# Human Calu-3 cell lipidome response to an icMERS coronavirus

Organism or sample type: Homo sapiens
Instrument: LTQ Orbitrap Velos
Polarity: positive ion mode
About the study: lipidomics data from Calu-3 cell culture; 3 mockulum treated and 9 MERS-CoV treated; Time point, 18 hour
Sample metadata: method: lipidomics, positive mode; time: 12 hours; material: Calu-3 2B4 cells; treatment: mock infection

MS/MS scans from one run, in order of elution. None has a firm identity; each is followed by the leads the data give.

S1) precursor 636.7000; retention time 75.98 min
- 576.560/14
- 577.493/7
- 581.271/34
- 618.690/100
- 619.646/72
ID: The ion is C43H90NO+.

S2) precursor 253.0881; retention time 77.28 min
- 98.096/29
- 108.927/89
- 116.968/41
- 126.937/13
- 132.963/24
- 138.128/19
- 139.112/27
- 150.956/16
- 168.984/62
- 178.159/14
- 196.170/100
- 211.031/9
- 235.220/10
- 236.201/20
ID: Low-mass fragments fit 139.112 C9H15O+.

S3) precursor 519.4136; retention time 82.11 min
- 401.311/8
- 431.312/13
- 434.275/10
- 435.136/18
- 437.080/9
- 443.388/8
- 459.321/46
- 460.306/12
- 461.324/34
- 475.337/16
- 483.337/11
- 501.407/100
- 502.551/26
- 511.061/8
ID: Tentative composition C31H55N2O4+.

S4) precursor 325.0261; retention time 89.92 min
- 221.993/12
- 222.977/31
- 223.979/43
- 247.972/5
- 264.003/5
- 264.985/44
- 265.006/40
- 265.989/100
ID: Likely metal adduct ion.
